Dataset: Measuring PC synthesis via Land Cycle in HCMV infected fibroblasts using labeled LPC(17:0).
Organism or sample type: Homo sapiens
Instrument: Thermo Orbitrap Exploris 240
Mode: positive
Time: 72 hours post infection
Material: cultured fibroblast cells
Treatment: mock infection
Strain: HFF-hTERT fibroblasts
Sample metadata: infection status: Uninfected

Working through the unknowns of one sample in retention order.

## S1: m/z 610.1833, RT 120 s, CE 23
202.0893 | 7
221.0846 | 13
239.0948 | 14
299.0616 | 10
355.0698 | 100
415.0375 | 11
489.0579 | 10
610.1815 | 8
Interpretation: Likely siloxane background ion.

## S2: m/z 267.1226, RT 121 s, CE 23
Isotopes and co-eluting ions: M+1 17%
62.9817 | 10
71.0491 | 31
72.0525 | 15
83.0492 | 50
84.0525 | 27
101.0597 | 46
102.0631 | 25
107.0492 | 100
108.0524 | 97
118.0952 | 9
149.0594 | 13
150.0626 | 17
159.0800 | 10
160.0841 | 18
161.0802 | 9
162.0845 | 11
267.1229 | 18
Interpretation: Best ion formula, uncertain: C14H19O5+.
Chance of each structure for C14H18O5 [M+H]+: COC1CC(O)C2OC(c3ccccc3)OCC2O1, p=7% | Methyl 4,6-O-benzylidene-3-deoxy-a-glucopyranoside, COC1OC2COC(c3ccccc3)OC2CC1O, p=6% | not listed, p=87%
Peak formulas, by exact mass: m/z 71.0491 C4H7O+ | m/z 83.0492 C5H7O+ | m/z 101.0597 C5H9O2+ | m/z 107.0492 C7H7O+ | m/z 149.0594 C9H9O2+ | m/z 159.0800 C11H11O+ | m/z 161.0802 C7H13O4+ | m/z 267.1229 C14H19O5+ (precursor)

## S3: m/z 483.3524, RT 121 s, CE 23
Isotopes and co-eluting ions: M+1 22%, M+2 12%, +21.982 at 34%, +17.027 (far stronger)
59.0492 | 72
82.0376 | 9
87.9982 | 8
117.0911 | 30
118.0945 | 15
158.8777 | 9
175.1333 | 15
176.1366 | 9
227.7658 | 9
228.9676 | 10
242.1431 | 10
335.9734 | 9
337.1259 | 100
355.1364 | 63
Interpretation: Best ion formula, uncertain: C24H51O9+. Some main peaks are unassigned, so the spectrum may be mixed.

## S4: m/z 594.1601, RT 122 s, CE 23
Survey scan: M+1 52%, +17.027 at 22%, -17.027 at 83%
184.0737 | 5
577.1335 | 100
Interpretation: Best ion formula, uncertain: C30H28NO12+.
Peak formulas, by exact mass: m/z 577.1335 C30H25O12+

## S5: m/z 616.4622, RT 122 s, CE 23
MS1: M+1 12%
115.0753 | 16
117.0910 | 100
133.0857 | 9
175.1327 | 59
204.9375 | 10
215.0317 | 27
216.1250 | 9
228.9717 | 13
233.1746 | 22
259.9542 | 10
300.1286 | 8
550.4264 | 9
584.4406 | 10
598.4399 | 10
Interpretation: [M+NH4]+ of C30H62O11; probably PPG (10), CC(O)COC(C)COC(C)COC(C)COC(C)COC(C)COC(C)COC(C)COC(C)COC(C)CO or a near isomer. Likely class: Organooxygen compounds.
Chance of each structure for C30H62O11 [M+NH4]+: PPG (10), CC(O)COC(C)COC(C)COC(C)COC(C)COC(C)COC(C)COC(C)COC(C)COC(C)CO, p=44% | CC(O)COC(C)COC(C)COC(C)COC(C)COCC(C)OCC(C)OCC(C)OCC(C)OCC(C)O, p=10% | not listed, p=46%
Peak formulas, by exact mass: m/z 115.0753 C6H11O2+ | m/z 117.0910 C6H13O2+ | m/z 133.0857 C6H13O3+ | m/z 175.1327 C9H19O3+ | m/z 233.1746 C12H25O4+ | m/z 300.1286 C10H22NO9+

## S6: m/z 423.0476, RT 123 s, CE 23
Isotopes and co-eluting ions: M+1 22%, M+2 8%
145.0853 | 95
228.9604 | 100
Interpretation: Best ion formula, uncertain: C20H16KO8+. This ion alone may not settle the call.

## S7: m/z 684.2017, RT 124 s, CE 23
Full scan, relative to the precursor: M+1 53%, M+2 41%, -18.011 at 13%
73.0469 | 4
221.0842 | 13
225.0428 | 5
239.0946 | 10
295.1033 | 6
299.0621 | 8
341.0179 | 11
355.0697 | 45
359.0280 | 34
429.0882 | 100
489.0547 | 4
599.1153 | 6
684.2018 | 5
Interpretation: Likely siloxane background ion.

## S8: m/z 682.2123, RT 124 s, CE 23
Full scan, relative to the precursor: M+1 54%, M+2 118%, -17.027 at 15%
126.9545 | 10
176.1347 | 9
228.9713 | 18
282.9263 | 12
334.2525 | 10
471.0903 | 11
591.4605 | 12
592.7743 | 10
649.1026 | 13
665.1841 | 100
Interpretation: No confident match or formula.
